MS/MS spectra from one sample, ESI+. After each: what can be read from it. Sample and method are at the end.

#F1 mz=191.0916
	57.034:0.967 (C3H5O+)
	75.044:1.000 (C3H7O2+)
	87.044:0.096 (C4H7O2+)
	131.070:0.206 (C6H11O3+ (C2H4O2 lost))
	139.982:0.125
	149.023:0.089
	160.057:0.075
	167.977:0.289
	168.025:0.098
	191.091:0.070 (C8H15O5+ precursor)
-> C8H15O5+; most likely C8H14O5 as [M+H]+. No structure assigned. Observed at 220 s.

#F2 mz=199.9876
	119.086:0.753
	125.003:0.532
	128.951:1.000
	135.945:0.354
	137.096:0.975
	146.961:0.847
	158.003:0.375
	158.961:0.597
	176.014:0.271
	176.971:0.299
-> Probably not a sample metabolite as such: iron adduct ion, FeC5H8N2O3+. Observed at 219 s.

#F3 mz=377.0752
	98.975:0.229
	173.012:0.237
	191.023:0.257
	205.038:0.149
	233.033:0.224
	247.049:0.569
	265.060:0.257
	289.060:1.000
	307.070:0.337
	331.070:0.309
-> Likely metal adduct ion. Observed at 204 s.

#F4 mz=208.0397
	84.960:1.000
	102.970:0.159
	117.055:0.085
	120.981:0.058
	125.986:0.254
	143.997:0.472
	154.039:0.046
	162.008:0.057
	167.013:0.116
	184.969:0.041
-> Probably not a sample metabolite as such: calcium adduct ion, CaC7H10N3O2+. Observed at 224 s.

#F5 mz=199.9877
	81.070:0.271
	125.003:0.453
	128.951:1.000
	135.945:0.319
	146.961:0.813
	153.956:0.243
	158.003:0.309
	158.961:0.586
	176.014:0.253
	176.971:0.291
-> Probably not a sample metabolite as such: iron adduct ion, FeC5H8N2O3+. Observed at 225 s.

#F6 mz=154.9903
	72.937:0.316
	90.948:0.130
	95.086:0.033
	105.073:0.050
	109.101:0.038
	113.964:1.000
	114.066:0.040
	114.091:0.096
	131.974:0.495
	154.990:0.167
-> Likely inorganic or metal-containing ion. Observed at 225 s.

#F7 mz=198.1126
	91.054:0.150 (C7H7+)
	106.992:0.121
	125.003:0.283
	125.023:0.094 (C6H5O3+ (C4H11N lost))
	142.050:0.084 (C6H8NO3+ (C4H8 lost))
	153.091:0.226 (C9H13O2+ (CH3NO lost))
	158.003:0.227
	176.014:0.181
	181.086:0.135 (C10H13O3+ (NH3 lost))
	198.113:1.000 (C10H16NO3+ precursor)
-> Best ion formula, uncertain: C10H16NO3+. Observed at 220 s.

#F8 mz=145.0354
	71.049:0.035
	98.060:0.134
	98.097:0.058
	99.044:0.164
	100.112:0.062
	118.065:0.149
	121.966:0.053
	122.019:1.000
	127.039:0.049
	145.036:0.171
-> Fragments with one fitting formula: 99.044 C5H7O2+. Formula: undetermined. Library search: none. Observed at 224 s.

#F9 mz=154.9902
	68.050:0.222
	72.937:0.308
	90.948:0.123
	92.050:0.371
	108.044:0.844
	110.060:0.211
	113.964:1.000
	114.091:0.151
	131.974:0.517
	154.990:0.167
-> Probably not a sample metabolite as such: iron adduct ion, FeC4H7N2O+. A better scan would help confirm this. Observed at 208 s.

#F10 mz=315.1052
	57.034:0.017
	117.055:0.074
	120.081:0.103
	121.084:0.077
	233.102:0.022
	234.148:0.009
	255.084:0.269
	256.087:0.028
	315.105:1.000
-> Neutral losses: C2H4O2 to 255.084. Fragments with one fitting formula: 120.081 C8H10N+, 117.055 C5H9O3+, 57.034 C3H5O+. Often a marker: 120.081 (phenylalanine immonium); isomers are possible. Formula: undetermined. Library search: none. Observed at 203 s.

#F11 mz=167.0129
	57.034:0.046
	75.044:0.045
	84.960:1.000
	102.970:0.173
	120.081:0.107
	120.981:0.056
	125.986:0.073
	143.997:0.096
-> Likely inorganic or metal-containing ion. Observed at 207 s.

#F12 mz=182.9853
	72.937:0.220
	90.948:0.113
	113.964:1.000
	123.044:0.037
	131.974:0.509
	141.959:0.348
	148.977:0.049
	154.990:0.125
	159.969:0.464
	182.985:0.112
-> Likely inorganic or metal-containing ion. Observed at 202 s.

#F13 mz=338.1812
	59.049:0.345 (C3H7O+)
	81.070:0.329 (C6H9+)
	89.060:0.347 (C4H9O2+)
	117.055:0.550 (C5H9O3+)
	135.003:0.320
	159.065:0.567 (C7H11O4+)
	181.085:0.406 (C10H13O3+)
	211.056:0.347
	234.021:0.481
	253.067:1.000
-> Best ion formula, uncertain: C14H28NO8+. A better scan would help confirm this. Observed at 223 s.

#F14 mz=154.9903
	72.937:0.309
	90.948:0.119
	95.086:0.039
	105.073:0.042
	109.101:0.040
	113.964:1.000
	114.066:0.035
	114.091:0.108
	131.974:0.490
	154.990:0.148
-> Likely inorganic or metal-containing ion. Observed at 219 s.

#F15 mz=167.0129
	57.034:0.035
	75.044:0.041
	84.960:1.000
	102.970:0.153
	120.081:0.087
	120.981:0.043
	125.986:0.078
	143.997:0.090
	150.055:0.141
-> Likely inorganic or metal-containing ion. Observed at 218 s.

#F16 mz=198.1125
	91.054:0.928 (C7H7+)
	125.003:0.201
	125.023:0.112 (C6H5O3+ (C4H11N lost))
	153.091:0.228 (C9H13O2+ (CH3NO lost))
	155.974:0.133
	158.003:0.154
	173.985:0.103
	176.013:0.129
	181.086:0.128 (C10H13O3+ (NH3 lost))
	198.112:1.000 (C10H16NO3+ precursor)
-> Best ion formula, uncertain: C10H16NO3+. Observed at 203 s.

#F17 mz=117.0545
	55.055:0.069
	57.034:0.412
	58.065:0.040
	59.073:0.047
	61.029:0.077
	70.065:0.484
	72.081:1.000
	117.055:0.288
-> Neutral losses: C2H4O2 to 57.034. Fragments with one fitting formula: 61.029 C2H5O2+, 57.034 C3H5O+, 55.055 C4H7+. Formula: undetermined. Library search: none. Observed at 206 s.

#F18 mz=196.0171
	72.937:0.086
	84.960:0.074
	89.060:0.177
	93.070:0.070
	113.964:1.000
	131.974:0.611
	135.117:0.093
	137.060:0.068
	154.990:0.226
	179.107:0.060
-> Probably not a sample metabolite as such: iron adduct ion, FeC6H10N3O+. Observed at 224 s.

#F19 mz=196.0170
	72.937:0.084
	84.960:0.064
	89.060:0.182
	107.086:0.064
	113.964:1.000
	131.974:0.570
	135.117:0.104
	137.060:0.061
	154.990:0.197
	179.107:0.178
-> Probably not a sample metabolite as such: iron adduct ion, FeC6H10N3O+. Observed at 219 s.

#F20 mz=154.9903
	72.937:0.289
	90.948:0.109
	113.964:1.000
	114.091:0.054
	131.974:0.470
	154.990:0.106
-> Likely inorganic or metal-containing ion. Observed at 201 s.

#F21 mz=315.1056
	57.034:0.013 (C3H5O+)
	117.055:0.079 (C5H9O3+)
	129.055:0.013 (C6H9O3+)
	133.065:0.179 (C9H9O+)
	134.068:0.014
	155.032:0.017 (C5H8NaO4+)
	233.102:0.023 (C10H17O6+ (C2H3NaO2 lost))
	255.084:0.282 (C10H16NaO6+ (C2H4O2 lost))
	256.088:0.029
	315.105:1.000 (C12H20NaO8+ precursor)
-> C12H20NaO8+; most likely C12H20O8 as [M+Na]+. No structure assigned. A better scan would help confirm this. Observed at 226 s.
Chance of each structure for C12H20O8 [M+Na]+: [3-(2,3-diacetyloxypropoxy)-2-hydroxypropyl] acetate, CC(=O)OCC(O)COCC(COC(C)=O)OC(C)=O (27%) | CC(=O)OCC(COCC(CO)OC(C)=O)OC(C)=O (15%) | [2-(2,3-diacetyloxypropoxy)-3-hydroxypropyl] acetate, CC(=O)OCC(CO)OCC(COC(C)=O)OC(C)=O (7%) | [3-acetyloxy-2-(2-acetyloxy-1-methoxyethoxy)propyl] acetate, COC(COC(C)=O)OC(COC(C)=O)COC(C)=O (3%) | none of these (48%)

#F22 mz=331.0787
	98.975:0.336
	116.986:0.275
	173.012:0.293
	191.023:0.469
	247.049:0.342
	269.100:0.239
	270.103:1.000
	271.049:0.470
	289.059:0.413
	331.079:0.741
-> Best ion formula, uncertain: C12H20KO8+. Another ion of the same compound would help confirm this. Observed at 210 s.

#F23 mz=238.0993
	125.015:0.395 (C7H6Cl+ chlorobenzyl)
	163.031:0.064 (C10H8Cl+ (C3H9NO lost))
	179.063:0.280 (C11H12Cl+ (C2H5NO lost))
	193.086:0.132
	197.081:0.057
	197.117:0.082
	198.112:0.282
	207.057:0.400 (C12H12ClO+ (CH5N lost))
	220.089:0.441 (C13H15ClN+ (H2O lost))
	238.099:1.000 (C13H17ClNO+ precursor)
-> Likely Ketamine, CNC1(c2ccccc2Cl)CCCCC1=O (C13H16ClNO, [M+H]+). Likely class: Benzene and substituted derivatives. Observed at 219 s.
Chance of each structure for C13H16ClNO [M+H]+: Ketamine, CNC1(c2ccccc2Cl)CCCCC1=O (82%) | 1-(2-Chloro-N-methylbenzimidoyl)cyclopentanol, CN=C(c1ccccc1Cl)C1(O)CCCC1 (5%) | 1-(2-chlorophenyl)-2-methyliminocyclohexan-1-ol, CN=C1CCCCC1(O)c1ccccc1Cl (4%) | none of these (9%)

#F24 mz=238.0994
	125.015:0.428 (C7H6Cl+ chlorobenzyl)
	134.096:0.058 (C9H12N+)
	163.031:0.062 (C10H8Cl+ (C3H9NO lost))
	179.062:0.342 (C11H12Cl+ (C2H5NO lost))
	198.113:0.302
	207.057:0.437 (C12H12ClO+ (CH5N lost))
	208.061:0.047
	220.089:0.465 (C13H15ClN+ (H2O lost))
	221.095:0.053
	238.099:1.000 (C13H17ClNO+ precursor)
-> Likely Ketamine, CNC1(c2ccccc2Cl)CCCCC1=O (C13H16ClNO, [M+H]+). Likely class: Benzene and substituted derivatives. Observed at 225 s.
Chance of each structure for C13H16ClNO [M+H]+: Ketamine, CNC1(c2ccccc2Cl)CCCCC1=O (83%) | 1-(2-Chloro-N-methylbenzimidoyl)cyclopentanol, CN=C(c1ccccc1Cl)C1(O)CCCC1 (5%) | 1-(2-chlorophenyl)-2-methyliminocyclohexan-1-ol, CN=C1CCCCC1(O)c1ccccc1Cl (4%) | none of these (8%)

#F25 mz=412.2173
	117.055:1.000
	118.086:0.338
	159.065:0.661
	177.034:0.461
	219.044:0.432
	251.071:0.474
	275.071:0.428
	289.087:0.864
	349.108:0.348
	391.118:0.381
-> Best ion formula, uncertain: C17H34NO10+. A better scan would help confirm this. Observed at 207 s.

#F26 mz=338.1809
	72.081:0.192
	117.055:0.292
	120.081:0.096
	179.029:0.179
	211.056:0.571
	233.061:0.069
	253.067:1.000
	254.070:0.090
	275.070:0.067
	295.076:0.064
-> Best ion formula, uncertain: C14H28NO8+. A better scan would help confirm this. Much of the strong signal is not assigned to this ion. Observed at 211 s.

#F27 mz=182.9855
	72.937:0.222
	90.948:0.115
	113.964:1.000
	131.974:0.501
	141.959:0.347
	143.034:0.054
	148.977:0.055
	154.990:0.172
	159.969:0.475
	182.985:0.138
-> Likely inorganic or metal-containing ion. Observed at 224 s.

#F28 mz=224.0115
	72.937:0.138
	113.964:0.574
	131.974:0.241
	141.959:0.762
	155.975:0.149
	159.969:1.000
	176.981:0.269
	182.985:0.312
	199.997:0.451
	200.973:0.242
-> Likely inorganic or metal-containing ion. Observed at 222 s.

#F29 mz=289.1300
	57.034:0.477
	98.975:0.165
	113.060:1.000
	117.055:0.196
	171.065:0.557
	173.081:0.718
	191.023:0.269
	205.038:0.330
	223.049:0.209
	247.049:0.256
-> Fragments with one fitting formula: 117.055 C5H9O3+, 113.060 C6H9O2+, 57.034 C3H5O+. Formula: undetermined. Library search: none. Observed at 204 s.

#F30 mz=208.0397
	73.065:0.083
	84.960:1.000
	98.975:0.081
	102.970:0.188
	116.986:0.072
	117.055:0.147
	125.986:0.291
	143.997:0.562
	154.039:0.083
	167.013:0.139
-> Probably not a sample metabolite as such: calcium adduct ion, CaC7H10N3O2+. Observed at 218 s.

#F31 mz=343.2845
	57.070:0.726 (C4H9+)
	69.070:0.585 (C5H9+)
	71.086:0.681 (C5H11+)
	83.086:0.589 (C6H11+)
	95.086:0.613 (C7H11+)
	245.070:0.569
	247.242:0.756 (C18H31+ (C2H8O4 lost))
	265.253:1.000 (C18H33O+ (C2H6O3 lost))
	283.115:0.701
	301.097:0.769
-> [M+H]+ of C20H38O4; a weak lead is 9-acetyloxyoctadecanoic acid, CCCCCCCCCC(CCCCCCCC(=O)O)OC(C)=O or something close to it. Observed at 222 s.
Chance of each structure for C20H38O4 [M+H]+: 9-acetyloxyoctadecanoic acid, CCCCCCCCCC(CCCCCCCC(=O)O)OC(C)=O (4%) | 12-acetyloxyoctadecanoic acid, CCCCCCC(CCCCCCCCCCC(=O)O)OC(C)=O (4%) | 8-acetyloxyoctadecanoic acid, CCCCCCCCCCC(CCCCCCC(=O)O)OC(C)=O (4%) | 10-acetyloxyoctadecanoic acid, CCCCCCCCC(CCCCCCCCC(=O)O)OC(C)=O (3%) | none of these (85%)

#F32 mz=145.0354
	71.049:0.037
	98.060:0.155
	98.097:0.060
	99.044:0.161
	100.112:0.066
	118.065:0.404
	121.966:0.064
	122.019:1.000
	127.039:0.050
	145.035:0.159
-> Fragments with one fitting formula: 99.044 C5H7O2+. Formula: undetermined. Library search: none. Observed at 218 s.

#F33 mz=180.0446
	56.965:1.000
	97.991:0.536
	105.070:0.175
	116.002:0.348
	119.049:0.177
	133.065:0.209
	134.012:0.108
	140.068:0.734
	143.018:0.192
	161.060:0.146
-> Fragments with one fitting formula: 105.070 C8H9+. Formula: undetermined. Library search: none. Observed at 212 s.

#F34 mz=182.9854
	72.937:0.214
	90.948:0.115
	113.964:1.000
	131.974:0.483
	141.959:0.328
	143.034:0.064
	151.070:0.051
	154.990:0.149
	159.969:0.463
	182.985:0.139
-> Likely inorganic or metal-containing ion. Observed at 218 s.

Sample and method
Species: Baboon
Instrument: Q Exactive
Preparation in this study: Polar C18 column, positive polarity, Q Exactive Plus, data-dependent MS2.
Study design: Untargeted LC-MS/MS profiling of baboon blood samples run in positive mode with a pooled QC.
Run details: material: blood; method: Polar C18, positive polarity, Q Exactive Plus, ddMS2
Title: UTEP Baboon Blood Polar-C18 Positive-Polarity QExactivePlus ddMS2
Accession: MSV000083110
